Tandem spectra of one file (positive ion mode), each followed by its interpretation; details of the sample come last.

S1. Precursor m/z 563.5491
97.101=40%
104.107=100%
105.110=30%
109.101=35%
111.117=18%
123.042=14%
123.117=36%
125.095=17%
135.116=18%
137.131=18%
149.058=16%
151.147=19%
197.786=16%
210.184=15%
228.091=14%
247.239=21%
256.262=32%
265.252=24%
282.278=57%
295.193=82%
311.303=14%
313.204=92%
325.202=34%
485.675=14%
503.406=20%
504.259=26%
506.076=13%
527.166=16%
Tentative composition C36H71N2O2+. This ion alone may not settle the call. tR 24.6 min.

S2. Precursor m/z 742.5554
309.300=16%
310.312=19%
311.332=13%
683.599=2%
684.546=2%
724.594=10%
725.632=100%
Tentative composition C38H78NO12+. What was isolated is the M+2 isotope of that ion. tR 24.4 min.

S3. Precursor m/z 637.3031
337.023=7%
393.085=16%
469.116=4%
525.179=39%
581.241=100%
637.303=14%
Mass differences fit C4H8 to 581.241. Ranked ion formulas (unconfirmed): C29H49O15+ (score 0.75, explains 92%). If right, neutral C29H48O15, [M+H]+. If C29H49O15+: assigned ions: 581.241 C25H41O15+, 525.179 C21H33O15+, 469.116 C17H25O15+, 393.085 C11H21O15+, 337.023 C7H13O15+. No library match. tR 23.9 min.

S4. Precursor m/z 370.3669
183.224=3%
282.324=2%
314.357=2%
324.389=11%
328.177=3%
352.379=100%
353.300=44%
Composition C23H48NO2+; not identified further. A better scan would help confirm this. Some main peaks are unassigned, so the spectrum may be mixed. tR 23.8 min.

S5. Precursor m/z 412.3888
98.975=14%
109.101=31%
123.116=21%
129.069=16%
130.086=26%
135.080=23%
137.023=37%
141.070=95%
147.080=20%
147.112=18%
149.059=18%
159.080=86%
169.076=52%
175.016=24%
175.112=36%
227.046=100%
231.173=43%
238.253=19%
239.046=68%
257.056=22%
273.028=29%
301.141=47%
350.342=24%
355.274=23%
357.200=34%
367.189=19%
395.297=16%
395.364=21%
Mass differences fit NH3 to 395.364. Small ions: 147.112 C6H15N2O2+, 141.070 C11H9+, 129.069 C10H9+, 123.116 C9H15+, 109.101 C8H13+. Formula: undetermined. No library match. tR 24.1 min.

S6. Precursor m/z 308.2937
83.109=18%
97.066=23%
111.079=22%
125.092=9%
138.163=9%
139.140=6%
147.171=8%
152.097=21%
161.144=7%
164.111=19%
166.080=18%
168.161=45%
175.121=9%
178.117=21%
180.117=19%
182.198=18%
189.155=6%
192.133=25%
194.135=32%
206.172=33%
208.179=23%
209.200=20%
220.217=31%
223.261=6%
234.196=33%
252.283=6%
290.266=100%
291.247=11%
Composition C20H38NO+; not identified further. A better scan would help confirm this. Some main peaks are unassigned, so the spectrum may be mixed. tR 24.3 min.

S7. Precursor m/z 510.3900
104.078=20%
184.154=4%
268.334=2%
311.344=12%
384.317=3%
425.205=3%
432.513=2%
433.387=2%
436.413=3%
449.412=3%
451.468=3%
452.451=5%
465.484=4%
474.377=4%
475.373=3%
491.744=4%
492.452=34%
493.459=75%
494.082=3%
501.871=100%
Tentative composition C26H57NO6P+. Some main peaks are unassigned, so the spectrum may be mixed. tR 26.2 min.

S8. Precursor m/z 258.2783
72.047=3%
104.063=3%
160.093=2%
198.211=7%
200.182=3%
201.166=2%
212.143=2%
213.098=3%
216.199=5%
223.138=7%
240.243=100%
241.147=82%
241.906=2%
Tentative composition C16H36NO+. Confidence 0.80. tR 25.7 min.

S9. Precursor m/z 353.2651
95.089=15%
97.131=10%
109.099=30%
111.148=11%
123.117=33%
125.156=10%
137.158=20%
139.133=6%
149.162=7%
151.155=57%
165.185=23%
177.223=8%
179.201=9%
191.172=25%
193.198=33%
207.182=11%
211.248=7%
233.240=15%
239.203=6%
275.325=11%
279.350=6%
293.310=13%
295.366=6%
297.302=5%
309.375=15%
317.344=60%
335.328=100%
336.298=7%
Composition C19H38NaO4+; not identified further. This ion alone may not settle the call. Some main peaks are unassigned, so the spectrum may be mixed. tR 24.7 min.

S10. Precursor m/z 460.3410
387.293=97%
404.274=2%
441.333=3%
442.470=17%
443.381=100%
Tentative composition C28H46NO4+. A better scan would help confirm this. Some main peaks are unassigned, so the spectrum may be mixed. tR 24.8 min.

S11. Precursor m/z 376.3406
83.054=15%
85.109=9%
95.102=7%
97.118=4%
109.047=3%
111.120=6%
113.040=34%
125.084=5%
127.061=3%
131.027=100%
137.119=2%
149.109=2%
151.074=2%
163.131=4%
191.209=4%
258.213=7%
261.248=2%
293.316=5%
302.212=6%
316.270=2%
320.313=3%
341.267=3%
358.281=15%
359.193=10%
Tentative composition C21H46NO4+. A better scan would help confirm this. tR 23.9 min.

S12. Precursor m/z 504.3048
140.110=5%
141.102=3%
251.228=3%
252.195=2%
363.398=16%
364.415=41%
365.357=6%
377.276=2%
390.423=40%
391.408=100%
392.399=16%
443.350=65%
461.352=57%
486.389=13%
Composition C23H48NNaO7P+; not identified further. A better scan would help confirm this. Some main peaks are unassigned, so the spectrum may be mixed. tR 24.3 min.

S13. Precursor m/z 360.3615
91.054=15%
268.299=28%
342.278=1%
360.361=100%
Tentatively Cetalkonium, CCCCCCCCCCCCCCCC[N+](C)(C)Cc1ccccc1 or a related isomer (C25H46N, [M]+). Class: Benzene and substituted derivatives. Confidence 0.60. tR 23.8 min.
Candidates, with the chance of each: Cetalkonium, CCCCCCCCCCCCCCCC[N+](C)(C)Cc1ccccc1 as [M]+ 0.60 | N-benzyl-7-methyl-N-(7-methyloctyl)octan-1-amine, CC(C)CCCCCCN(CCCCCCC(C)C)Cc1ccccc1 as [M+H]+ 0.05 | none of these 0.35
Fragment ions: 91.054 C7H7+ | 268.299 C18H38N+ (C7H8 lost) | 360.361 C25H46N+ (precursor)

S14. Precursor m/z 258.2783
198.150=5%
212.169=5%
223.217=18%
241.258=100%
Tentative composition C16H36NO+. tR 24.5 min.

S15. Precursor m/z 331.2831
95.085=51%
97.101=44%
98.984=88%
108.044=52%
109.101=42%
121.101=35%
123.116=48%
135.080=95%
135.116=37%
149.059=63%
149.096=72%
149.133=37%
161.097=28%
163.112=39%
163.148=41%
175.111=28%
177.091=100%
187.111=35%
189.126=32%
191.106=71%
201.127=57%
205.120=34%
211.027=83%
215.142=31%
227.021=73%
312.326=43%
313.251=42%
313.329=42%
Tentative composition C19H39O4+. tR 24.7 min.

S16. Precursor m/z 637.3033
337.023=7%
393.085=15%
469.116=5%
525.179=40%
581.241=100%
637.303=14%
Mass differences fit C4H8 to 581.241. Ranked ion formulas (unconfirmed): C27H50NaO15+ (score 0.33, explains 100%). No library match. tR 25.0 min.

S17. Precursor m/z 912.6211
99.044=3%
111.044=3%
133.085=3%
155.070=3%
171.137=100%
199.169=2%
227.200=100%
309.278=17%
Tentative composition C46H90NO16+. Confidence 0.57. tR 24.0 min.
Fragment ions: 171.137 C10H19O2+ | 227.200 C14H27O2+ | 309.278 C20H37O2+

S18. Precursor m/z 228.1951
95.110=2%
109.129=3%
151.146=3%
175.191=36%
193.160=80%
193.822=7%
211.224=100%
Composition C13H26NO2+; not identified further. A better scan would help confirm this. Some main peaks are unassigned, so the spectrum may be mixed. tR 26.2 min.

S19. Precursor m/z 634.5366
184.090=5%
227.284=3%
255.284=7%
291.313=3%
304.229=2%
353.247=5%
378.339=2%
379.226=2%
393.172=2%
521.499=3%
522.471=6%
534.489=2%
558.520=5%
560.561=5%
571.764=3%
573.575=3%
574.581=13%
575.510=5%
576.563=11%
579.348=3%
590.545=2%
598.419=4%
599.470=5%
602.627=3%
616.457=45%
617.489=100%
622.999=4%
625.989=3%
Tentative composition C39H72NO5+. A better scan would help confirm this. Some main peaks are unassigned, so the spectrum may be mixed. tR 24.9 min.

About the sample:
Species: Homo sapiens
MS platform: LTQ Orbitrap Velos
Time: 24 h
Treatment: mock infection (control)
Material: primary lung fibroblasts
Method: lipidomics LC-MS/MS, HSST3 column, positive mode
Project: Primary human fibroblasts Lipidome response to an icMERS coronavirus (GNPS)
